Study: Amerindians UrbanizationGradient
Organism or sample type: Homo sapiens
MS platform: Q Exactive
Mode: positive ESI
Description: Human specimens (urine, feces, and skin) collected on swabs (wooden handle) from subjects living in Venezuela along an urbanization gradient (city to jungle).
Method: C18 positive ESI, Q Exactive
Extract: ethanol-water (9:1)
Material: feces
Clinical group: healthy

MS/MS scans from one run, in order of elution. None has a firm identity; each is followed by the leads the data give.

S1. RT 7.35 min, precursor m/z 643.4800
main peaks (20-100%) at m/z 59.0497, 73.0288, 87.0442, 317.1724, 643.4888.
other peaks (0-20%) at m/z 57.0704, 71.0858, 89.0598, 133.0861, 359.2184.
Ion formula probably C32H68NO11+. The selected precursor is its M+1 isotope peak.

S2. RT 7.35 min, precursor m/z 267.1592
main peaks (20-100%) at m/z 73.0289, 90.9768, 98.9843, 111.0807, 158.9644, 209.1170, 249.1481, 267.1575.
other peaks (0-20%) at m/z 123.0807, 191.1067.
Precursor loses H2O to 249.1481. Ion formula probably C15H23O4+. May be an in-source fragment.

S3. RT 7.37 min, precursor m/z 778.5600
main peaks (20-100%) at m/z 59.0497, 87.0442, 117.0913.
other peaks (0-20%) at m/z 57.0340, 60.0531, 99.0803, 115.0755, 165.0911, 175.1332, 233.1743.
Small ions: 117.0913 C6H13O2+, 87.0442 C4H7O2+, 59.0497 C3H7O+, 57.0340 C3H5O+.

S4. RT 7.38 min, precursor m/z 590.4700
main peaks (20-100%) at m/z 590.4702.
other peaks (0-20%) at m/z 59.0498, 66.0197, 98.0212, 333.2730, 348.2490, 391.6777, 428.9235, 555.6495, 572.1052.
Small ions: 59.0498 C3H7O+.

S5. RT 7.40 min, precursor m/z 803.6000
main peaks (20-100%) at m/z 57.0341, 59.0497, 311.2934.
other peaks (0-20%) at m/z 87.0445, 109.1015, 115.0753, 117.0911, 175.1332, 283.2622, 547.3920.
Ion C46H84NaO9+, likely [M+Na]+ of C46H84O9; structure open. This ion alone may not settle the call.

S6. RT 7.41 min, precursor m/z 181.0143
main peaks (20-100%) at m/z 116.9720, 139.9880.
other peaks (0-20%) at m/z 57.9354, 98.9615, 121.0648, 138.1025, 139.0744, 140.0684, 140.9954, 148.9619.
Likely inorganic or metal-containing ion.

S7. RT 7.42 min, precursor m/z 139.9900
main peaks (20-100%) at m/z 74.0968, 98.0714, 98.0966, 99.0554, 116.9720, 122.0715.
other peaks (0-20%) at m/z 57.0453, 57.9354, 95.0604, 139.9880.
Not annotated.

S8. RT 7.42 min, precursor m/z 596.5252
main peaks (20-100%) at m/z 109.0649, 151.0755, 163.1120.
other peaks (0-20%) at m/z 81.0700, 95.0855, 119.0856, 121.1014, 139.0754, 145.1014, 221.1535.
Ion formula probably C36H70NO5+. This scan alone may not settle the call.

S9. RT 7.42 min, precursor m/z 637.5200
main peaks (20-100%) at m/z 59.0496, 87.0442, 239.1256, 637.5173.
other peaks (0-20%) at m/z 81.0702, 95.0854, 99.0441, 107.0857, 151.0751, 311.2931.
Ion formula probably C42H69O4+. This ion alone may not settle the call.

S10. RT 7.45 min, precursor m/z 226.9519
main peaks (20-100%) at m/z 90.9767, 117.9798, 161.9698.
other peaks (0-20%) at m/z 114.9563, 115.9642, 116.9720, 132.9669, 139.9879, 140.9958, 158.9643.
Likely inorganic or metal-containing ion.

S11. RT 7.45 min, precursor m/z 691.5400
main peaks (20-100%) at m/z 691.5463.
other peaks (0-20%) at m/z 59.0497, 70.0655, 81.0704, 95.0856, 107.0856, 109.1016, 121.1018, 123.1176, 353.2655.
Small ions: 123.1176 C9H15+, 109.1016 C8H13+, 107.0856 C8H11+, 95.0856 C7H11+, 81.0704 C6H9+, 70.0655 C4H8N+, 59.0497 C3H7O+. Possible markers: 70.0655 (proline immonium). Candidate ion formulas, none certain: C37H76N2O7P+, score 0.11.

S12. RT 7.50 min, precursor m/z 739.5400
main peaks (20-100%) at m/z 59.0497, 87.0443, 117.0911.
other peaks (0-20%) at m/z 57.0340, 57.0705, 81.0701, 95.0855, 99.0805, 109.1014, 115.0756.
Small ions: 115.0756 C6H11O2+, 109.1014 C8H13+, 95.0855 C7H11+, 87.0443 C4H7O2+, 81.0701 C6H9+, 59.0497 C3H7O+, 57.0705 C4H9+, 57.0340 C3H5O+.

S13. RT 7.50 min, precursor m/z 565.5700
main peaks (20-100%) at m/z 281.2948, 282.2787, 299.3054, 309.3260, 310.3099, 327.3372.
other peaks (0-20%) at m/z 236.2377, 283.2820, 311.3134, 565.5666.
Assigned ions: 327.3372 C20H43N2O+, 310.3099 C20H40NO+, 309.3260 C20H41N2+, 299.3054 C18H39N2O+, 282.2787 C18H36NO+, 281.2948 C18H37N2+. [M+H]+ of C36H72N2O2; probably N-[2-(hexadecanoylamino)ethyl]octadecanamide, CCCCCCCCCCCCCCCCCC(=O)NCCNC(=O)CCCCCCCCCCCCCCC or a near isomer. Likely class: Fatty Acyls.
Chance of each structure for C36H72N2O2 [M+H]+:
  N-[2-(hexadecanoylamino)ethyl]octadecanamide, CCCCCCCCCCCCCCCCCC(=O)NCCNC(=O)CCCCCCCCCCCCCCC (0.73)
  other (0.27)

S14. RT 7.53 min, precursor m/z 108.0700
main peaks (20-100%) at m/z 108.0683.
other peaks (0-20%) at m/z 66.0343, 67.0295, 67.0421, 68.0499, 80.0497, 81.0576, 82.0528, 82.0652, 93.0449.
Small ions: 93.0449 C5H5N2+, 80.0497 C5H6N+, 68.0499 C4H6N+, 67.0295 C3H3N2+, 66.0343 C4H4N+.

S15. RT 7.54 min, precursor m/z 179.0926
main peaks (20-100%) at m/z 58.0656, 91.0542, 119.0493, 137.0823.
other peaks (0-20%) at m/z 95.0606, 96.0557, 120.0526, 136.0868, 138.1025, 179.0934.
Precursor loses C2H2O to 137.0823. Composition C8H11N4O+; not identified further.
